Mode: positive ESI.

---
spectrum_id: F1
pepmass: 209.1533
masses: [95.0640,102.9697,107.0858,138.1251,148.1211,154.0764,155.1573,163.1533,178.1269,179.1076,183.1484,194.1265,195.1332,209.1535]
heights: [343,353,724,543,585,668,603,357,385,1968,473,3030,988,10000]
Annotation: Ion formula C13H21O2+; adduct and structure open. A better scan would help confirm this. Elutes at 8.0 min.

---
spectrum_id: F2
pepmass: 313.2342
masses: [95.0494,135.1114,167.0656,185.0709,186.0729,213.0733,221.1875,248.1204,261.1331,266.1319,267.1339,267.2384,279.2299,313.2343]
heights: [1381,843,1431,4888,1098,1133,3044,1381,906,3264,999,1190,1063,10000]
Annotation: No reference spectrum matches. No confident formula. Small ions: 95.0494 C6H7O+. Elutes at 8.6 min.

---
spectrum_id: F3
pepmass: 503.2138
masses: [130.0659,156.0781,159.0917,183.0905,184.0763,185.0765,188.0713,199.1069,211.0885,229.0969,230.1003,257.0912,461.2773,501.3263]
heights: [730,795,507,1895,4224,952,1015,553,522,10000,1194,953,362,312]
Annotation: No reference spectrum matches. No confident formula. Small ions: 159.0917 C10H11N2+, 130.0659 C9H8N+. Elutes at 8.6 min.

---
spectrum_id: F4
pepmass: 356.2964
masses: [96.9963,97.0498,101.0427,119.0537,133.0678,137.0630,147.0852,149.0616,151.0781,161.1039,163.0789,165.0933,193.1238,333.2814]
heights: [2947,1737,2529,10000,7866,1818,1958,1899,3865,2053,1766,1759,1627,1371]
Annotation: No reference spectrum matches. No confident formula. Small ions: 97.0498 C3H5N4+. Elutes at 8.7 min.

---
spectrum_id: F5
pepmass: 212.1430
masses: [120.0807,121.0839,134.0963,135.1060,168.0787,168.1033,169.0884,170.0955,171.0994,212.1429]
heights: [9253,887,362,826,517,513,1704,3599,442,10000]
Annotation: Tentatively N-phenyl-4-propan-2-ylaniline, CC(C)c1ccc(Nc2ccccc2)cc1 (C15H17N, [M+H]+). A better scan would help confirm this. (p = 0.51). Elutes at 8.8 min.
Possible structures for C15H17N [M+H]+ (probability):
  N-phenyl-4-propan-2-ylaniline, CC(C)c1ccc(Nc2ccccc2)cc1: 51%
  something else: 49%

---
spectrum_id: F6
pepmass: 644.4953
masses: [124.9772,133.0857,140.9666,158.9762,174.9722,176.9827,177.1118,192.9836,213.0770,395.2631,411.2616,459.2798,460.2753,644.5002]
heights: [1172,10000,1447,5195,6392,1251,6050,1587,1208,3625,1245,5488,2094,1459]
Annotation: Ion formula probably C32H70NO11+. A better scan would help confirm this. (p = 0.83). Elutes at 9.0 min.

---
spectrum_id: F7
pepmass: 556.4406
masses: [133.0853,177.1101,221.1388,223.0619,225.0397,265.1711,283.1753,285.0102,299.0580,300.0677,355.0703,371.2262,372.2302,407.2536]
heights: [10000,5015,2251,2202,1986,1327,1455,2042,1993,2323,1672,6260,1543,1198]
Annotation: Likely formula C28H58O9 ([M+NH4]+, ion C28H62NO9+). Elutes at 9.1 min.

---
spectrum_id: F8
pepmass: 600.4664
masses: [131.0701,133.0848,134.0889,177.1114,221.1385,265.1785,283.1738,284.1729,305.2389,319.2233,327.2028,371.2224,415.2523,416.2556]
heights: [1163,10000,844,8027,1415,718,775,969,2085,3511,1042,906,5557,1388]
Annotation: Fragment formulas: 415.2523 C18H39O10+, 283.1738 C12H27O7+, 221.1385 C10H21O5+, 177.1114 C8H17O4+, 133.0848 C6H13O3+, 131.0701 C6H11O3+. [M+NH4]+ of C30H62O10; a weak lead is Polidocanol, CCCCCCCCCCCCOCCOCCOCCOCCOCCOCCOCCOCCOCCO or something close to it. (p = 0.61). Elutes at 9.1 min.
Possible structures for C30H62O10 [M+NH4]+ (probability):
  Polidocanol, CCCCCCCCCCCCOCCOCCOCCOCCOCCOCCOCCOCCOCCO: 61%
  CCCCCCCCCCC(C)OCCOCCOCCOCCOCCOCCOCCOCCOCCO (in silico): 4%
  something else: 35%

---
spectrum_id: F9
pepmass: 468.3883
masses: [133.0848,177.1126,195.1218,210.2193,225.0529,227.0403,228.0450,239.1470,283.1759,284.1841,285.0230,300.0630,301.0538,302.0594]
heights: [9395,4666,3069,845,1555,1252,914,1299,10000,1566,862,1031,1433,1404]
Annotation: Likely formula C24H50O7 ([M+NH4]+, ion C24H54NO7+). Likely class: Organooxygen compounds. (p = 0.89). Elutes at 9.1 min.
Possible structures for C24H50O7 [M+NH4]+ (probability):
  Hexaethylene glycol monododecyl ether, CCCCCCCCCCCCOCCOCCOCCOCCOCCOCCO: 30%
  CCCCCCCCCCC(C)OCCOCCOCCOCCOCCOCCO (in silico): 7%
  CC(C)CC(C)CC(CC(C)C)OCCOCCOCCOCCOCCOCCO: 7%
  something else: 56%

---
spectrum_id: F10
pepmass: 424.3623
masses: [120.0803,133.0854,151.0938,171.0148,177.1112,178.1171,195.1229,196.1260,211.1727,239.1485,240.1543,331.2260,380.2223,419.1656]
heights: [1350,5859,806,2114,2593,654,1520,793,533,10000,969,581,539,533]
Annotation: [M+NH4]+ of C22H46O6; probably Laureth-5, CCCCCCCCCCCCOCCOCCOCCOCCOCCO or a near isomer. A better scan would help confirm this. (p = 0.70). Elutes at 9.2 min.
Possible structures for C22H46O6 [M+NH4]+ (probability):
  Laureth-5, CCCCCCCCCCCCOCCOCCOCCOCCOCCO: 33%
  something else: 67%

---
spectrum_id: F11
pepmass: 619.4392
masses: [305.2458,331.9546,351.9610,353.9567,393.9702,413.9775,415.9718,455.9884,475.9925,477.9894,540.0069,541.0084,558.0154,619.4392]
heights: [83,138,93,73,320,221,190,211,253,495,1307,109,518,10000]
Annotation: Ion formula probably C31H64NaO10+. This ion alone may not settle the call. Elutes at 9.4 min.

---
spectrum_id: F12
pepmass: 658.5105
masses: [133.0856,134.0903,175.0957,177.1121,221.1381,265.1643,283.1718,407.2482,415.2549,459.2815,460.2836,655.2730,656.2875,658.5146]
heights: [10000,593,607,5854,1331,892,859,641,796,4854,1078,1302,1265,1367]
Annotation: Likely formula C33H68O11 ([M+NH4]+, ion C33H72NO11+). A better scan would help confirm this. (p = 0.70). Elutes at 9.4 min.
Possible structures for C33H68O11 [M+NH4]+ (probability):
  C13-Alcohol-10-ethoxylate, CCCCCCCCCCCCCOCCOCCOCCOCCOCCOCCOCCOCCOCCOCCO: 19%
  something else: 81%

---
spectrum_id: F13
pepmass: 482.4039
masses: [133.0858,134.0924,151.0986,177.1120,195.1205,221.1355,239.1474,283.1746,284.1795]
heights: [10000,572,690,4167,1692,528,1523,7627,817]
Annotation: Peaks explained: 283.1746 C12H27O7+, 239.1474 C10H23O6+. Likely formula C25H52O7 ([M+NH4]+, ion C25H56NO7+). (p = 0.89). Elutes at 9.5 min.
Possible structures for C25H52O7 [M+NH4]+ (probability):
  CCCCCCCCCCCCCOCCOCCOCCOCCOCCOCCO: 24%
  CCCCCCCCCCCC(C)OCCOCCOCCOCCOCCOCCO (in silico): 8%
  something else: 68%

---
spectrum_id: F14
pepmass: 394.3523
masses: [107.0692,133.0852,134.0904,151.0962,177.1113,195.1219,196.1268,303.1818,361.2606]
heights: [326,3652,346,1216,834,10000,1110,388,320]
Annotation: [M+NH4]+ of C21H44O5; a weak lead is 2-[2-[2-(2-tridecan-7-yloxyethoxy)ethoxy]ethoxy]ethanol, CCCCCCC(CCCCCC)OCCOCCOCCOCCO or something close to it. (p = 0.52). Elutes at 9.5 min.
Possible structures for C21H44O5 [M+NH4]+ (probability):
  2-[2-[2-(2-tridecoxyethoxy)ethoxy]ethoxy]ethanol, CCCCCCCCCCCCCOCCOCCOCCOCCO: 30%
  2-[2-[2-(2-tridecan-7-yloxyethoxy)ethoxy]ethoxy]ethanol, CCCCCCC(CCCCCC)OCCOCCOCCOCCO: 3%
  CCCCCCCCCCCC(C)OCCOCCOCCOCCO (in silico): 3%
  something else: 64%

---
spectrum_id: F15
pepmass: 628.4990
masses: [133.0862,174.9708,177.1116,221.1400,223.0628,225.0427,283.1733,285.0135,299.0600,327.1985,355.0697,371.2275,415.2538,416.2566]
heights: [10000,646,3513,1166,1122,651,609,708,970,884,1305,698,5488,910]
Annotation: Likely formula C32H66O10 ([M+NH4]+, ion C32H70NO10+). (p = 0.74). Elutes at 9.8 min.
Possible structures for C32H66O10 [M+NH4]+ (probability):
  CCCCCCCCCCCCCCOCCOCCOCCOCCOCCOCCOCCOCCOCCO: 51%
  something else: 49%

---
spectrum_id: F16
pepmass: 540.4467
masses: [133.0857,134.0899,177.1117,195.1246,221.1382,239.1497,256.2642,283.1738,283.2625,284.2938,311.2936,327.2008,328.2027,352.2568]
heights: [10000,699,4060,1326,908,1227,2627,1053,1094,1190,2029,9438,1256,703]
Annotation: Assigned ions: 327.2008 C14H31O8+, 284.2938 C18H38NO+, 283.2625 C18H35O2+, 283.1738 C12H27O7+, 256.2642 C16H34NO+, 239.1497 C10H23O6+. Ion formula probably C28H62NO8+. (p = 0.58). Elutes at 9.8 min.

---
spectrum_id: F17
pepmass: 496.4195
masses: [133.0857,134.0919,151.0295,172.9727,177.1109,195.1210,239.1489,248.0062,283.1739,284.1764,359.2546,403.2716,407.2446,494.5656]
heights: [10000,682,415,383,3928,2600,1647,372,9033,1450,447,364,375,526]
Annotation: Ion formula probably C26H58NO7+. A better scan would help confirm this. (p = 0.79). Elutes at 9.9 min.
Possible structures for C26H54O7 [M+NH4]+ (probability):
  3,6,9,12,15,18-Hexaoxadotriacontan-1-ol, CCCCCCCCCCCCCCOCCOCCOCCOCCOCCOCCO: 28%
  something else: 72%

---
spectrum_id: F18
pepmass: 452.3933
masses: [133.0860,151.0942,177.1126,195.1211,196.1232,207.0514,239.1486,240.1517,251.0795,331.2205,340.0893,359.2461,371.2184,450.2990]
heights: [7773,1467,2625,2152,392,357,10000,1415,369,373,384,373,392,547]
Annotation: Likely formula C24H50O6 ([M+NH4]+, ion C24H54NO6+). (p = 0.72). Elutes at 9.9 min.
Possible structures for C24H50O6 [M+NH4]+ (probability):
  CCCCCCCCCCCCCCOCCOCCOCCOCCOCCO: 30%
  CCCCCCCCCCCCC(C)OCCOCCOCCOCCOCCO (in silico): 5%
  something else: 65%

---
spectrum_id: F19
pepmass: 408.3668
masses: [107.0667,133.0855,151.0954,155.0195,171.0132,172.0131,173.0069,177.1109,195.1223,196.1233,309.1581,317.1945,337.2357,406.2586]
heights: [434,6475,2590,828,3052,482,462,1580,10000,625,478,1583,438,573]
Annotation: Assigned ions: 195.1223 C8H19O5+, 151.0954 C6H15O4+. Likely formula C22H46O5 ([M+NH4]+, ion C22H50NO5+). (p = 0.75). Elutes at 9.9 min.
Possible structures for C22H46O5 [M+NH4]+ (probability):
  2-[2-[2-(2-tetradecoxyethoxy)ethoxy]ethoxy]ethanol, CCCCCCCCCCCCCCOCCOCCOCCOCCO: 45%
  something else: 55%

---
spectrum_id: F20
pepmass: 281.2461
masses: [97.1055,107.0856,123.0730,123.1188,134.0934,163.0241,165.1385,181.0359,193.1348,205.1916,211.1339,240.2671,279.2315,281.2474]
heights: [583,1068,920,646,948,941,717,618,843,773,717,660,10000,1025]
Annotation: Ion formula probably C18H33O2+. Elutes at 10.0 min.

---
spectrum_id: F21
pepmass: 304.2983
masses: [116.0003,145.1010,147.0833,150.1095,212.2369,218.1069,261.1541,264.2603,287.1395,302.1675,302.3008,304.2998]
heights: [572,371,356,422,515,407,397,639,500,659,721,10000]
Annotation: Assigned ions: 212.2369 C14H30N+, 145.1010 C11H13+. Ion formula probably C21H38N+. Elutes at 10.1 min.

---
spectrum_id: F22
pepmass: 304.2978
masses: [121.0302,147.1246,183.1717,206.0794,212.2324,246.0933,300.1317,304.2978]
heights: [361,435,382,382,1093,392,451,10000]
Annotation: Ion formula C21H38N+; adduct and structure open. A better scan would help confirm this. Elutes at 10.2 min.

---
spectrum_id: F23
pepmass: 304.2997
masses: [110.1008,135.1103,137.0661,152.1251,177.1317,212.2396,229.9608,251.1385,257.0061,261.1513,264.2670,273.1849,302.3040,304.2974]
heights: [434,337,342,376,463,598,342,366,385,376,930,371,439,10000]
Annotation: Ion formula C21H38N+; adduct and structure open. Elutes at 10.3 min.

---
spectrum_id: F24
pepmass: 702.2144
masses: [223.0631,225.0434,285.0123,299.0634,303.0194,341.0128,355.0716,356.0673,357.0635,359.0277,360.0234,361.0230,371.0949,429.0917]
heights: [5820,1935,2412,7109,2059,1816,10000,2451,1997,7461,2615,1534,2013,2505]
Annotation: Likely siloxane background ion. (p = 0.95). Elutes at 10.5 min.

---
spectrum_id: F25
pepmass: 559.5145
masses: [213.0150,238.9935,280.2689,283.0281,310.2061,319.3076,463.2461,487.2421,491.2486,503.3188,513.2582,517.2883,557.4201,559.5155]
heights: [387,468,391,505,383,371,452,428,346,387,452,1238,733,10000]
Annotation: Ion formula C34H68N2NaO2+; adduct and structure open. This ion alone may not settle the call. Elutes at 10.5 min.

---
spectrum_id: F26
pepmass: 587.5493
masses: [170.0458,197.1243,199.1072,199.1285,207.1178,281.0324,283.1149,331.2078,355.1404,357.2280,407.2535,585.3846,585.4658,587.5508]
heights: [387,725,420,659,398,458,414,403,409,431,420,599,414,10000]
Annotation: Ion formula probably C36H72N2NaO2+. This ion alone may not settle the call. Elutes at 10.5 min.

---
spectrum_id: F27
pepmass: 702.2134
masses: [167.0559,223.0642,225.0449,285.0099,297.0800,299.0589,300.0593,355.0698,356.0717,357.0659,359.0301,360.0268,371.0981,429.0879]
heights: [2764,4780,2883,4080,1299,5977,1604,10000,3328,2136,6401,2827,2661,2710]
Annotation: Likely siloxane background ion. (p = 0.95). Elutes at 10.5 min.

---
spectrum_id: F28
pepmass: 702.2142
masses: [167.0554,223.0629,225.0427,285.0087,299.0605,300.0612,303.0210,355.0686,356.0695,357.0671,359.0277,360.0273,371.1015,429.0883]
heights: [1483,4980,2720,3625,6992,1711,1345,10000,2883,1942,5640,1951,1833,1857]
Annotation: Likely siloxane background ion. (p = 0.95). Elutes at 10.6 min.

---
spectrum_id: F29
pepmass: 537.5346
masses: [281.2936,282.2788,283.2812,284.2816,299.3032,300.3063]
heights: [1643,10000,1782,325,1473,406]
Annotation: [M+H]+ of C34H68N2O2; a weak lead is N-[2-(hexadecanoylamino)ethyl]hexadecanamide, CCCCCCCCCCCCCCCC(=O)NCCNC(=O)CCCCCCCCCCCCCCC or something close to it. A better scan would help confirm this. (p = 0.56). Elutes at 10.6 min.
Possible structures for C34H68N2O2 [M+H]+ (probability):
  N-[2-(hexadecanoylamino)ethyl]hexadecanamide, CCCCCCCCCCCCCCCC(=O)NCCNC(=O)CCCCCCCCCCCCCCC: 56%
  2-hexyl-N-[2-(2-hexyldecanoylamino)ethyl]decanamide, CCCCCCCCC(CCCCCC)C(=O)NCCNC(=O)C(CCCCCC)CCCCCCCC: 3%
  something else: 41%

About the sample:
Organism or sample type: Cutibacterium acnes
MS platform: maXis
This injection: material: culture supernatant XAD16 extract; medium: BHI liquid medium; treatment: monoculture; setting: anaerobic culture; method: C18 reversed phase, ESI positive, maXis Q-TOF; strain: KPA171202
Data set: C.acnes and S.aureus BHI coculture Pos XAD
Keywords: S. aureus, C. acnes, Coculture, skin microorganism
